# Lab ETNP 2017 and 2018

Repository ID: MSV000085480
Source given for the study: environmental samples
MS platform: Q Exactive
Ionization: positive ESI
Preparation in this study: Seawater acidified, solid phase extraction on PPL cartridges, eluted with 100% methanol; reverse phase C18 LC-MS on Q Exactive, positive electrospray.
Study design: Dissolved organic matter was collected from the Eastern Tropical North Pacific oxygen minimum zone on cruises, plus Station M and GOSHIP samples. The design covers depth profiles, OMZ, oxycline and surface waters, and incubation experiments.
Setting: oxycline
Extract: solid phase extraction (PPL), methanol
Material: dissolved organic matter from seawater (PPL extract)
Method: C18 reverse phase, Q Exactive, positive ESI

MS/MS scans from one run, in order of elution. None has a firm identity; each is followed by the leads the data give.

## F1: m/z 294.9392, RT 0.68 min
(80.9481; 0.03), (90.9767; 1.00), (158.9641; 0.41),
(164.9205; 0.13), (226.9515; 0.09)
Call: Reads as inorganic or metal-containing ion. Estimated probability 0.80.

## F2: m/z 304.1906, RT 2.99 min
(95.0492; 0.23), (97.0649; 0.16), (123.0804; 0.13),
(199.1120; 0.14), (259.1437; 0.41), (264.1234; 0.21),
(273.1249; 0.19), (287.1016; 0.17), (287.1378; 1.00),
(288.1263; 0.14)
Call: Ion formula probably C18H26NO3+. Much of the strong signal is not assigned to this ion.

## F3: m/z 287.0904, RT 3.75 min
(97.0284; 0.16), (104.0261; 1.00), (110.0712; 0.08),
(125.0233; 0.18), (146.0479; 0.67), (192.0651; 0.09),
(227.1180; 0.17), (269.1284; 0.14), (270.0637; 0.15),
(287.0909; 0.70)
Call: Losses from the precursor: NH3 to 270.0637. By mass alone: 125.0233 C6H5O3+, 110.0712 C5H8N3+, 97.0284 C5H5O2+. Ranked ion formulas (unconfirmed): C11H16ClN4O3+, score 0.31; C12H16KN4O2+, score 0.10.

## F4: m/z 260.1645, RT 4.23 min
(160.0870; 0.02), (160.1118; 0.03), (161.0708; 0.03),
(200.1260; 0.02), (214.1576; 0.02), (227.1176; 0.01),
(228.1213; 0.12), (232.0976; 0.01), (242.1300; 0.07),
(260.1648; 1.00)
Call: Ion formula probably C16H22NO2+.

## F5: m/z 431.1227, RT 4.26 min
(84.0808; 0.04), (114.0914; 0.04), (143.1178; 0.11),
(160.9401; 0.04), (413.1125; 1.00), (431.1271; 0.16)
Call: Losses from the precursor: H2O to 413.1125. By mass alone: 143.1178 C7H15N2O+. Ranked ion formulas (unconfirmed): C24H19N2O6+, score 0.52; C16H23N4O8S+, score 0.30; C19H20ClN6O4+, score 0.09. The first would be C24H18N2O6 as [M+H]+.

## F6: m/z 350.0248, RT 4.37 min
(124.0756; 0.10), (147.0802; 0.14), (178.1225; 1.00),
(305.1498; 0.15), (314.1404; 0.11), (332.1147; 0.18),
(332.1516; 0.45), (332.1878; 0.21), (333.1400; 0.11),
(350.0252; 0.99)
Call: By mass alone: 124.0756 C7H10NO+.

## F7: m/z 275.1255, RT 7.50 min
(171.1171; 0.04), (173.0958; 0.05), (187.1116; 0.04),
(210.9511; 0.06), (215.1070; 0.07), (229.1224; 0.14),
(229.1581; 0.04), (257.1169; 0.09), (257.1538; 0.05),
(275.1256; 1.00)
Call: Ion formula C14H20NaO4+; adduct and structure open. This ion alone may not settle the call. Estimated probability 0.96.
Peak assignments: 275.1256 C14H20NaO4+ (precursor); 215.1070 C14H15O2+ (H5NaO2 lost); 187.1116 C13H15O+ (CH5NaO3 lost); 173.0958 C12H13O+; 171.1171 C13H15+

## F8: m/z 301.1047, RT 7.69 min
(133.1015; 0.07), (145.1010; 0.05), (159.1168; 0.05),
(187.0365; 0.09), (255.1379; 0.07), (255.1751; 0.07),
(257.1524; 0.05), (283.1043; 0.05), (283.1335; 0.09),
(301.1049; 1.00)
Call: Ion formula probably C15H18NaO5+. This ion alone may not settle the call. Estimated probability 0.73.
Peak assignments: 301.1049 C15H18NaO5+ (precursor); 187.0365 C9H8NaO3+; 159.1168 C12H15+; 145.1010 C11H13+; 133.1015 C10H13+

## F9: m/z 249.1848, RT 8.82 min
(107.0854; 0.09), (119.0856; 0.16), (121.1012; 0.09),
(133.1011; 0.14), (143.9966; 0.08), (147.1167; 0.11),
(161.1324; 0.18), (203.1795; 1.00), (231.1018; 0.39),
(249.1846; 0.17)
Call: Ion C16H25O2+, likely [M+H]+ of C16H24O2; structure open. Estimated probability 0.86.
Peak assignments: 249.1846 C16H25O2+ (precursor); 203.1795 C15H23+ (CH2O2 lost); 161.1324 C12H17+ (C4H8O2 lost); 147.1167 C11H15+; 133.1011 C10H13+; 121.1012 C9H13+; 119.0856 C9H11+; 107.0854 C8H11+

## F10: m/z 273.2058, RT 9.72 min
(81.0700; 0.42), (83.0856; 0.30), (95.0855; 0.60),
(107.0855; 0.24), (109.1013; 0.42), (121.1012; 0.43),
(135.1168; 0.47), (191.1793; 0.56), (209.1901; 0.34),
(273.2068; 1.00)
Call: Tentatively Pentadecanedioic acid, O=C(O)CCCCCCCCCCCCCC(=O)O or a related isomer (C15H28O4, [M+H]+). Estimated probability 0.51.
Structure candidates for C15H28O4 [M+H]+, most likely first: 0.41 Pentadecanedioic acid, O=C(O)CCCCCCCCCCCCCC(=O)O; 0.59 other
Peak assignments: 273.2068 C15H29O4+ (precursor); 209.1901 C14H25O+ (CH2O2 + H2O lost); 191.1793 C14H23+ (CH6O4 lost); 135.1168 C10H15+; 121.1012 C9H13+; 109.1013 C8H13+; 107.0855 C8H11+; 95.0855 C7H11+; 83.0856 C6H11+; 81.0700 C6H9+

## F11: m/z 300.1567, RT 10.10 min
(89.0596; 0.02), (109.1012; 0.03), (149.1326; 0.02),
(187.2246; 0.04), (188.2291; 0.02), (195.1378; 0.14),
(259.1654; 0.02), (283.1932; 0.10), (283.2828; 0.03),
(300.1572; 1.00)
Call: Ion formula C16H23NNaO3+; adduct and structure open. This ion alone may not settle the call.
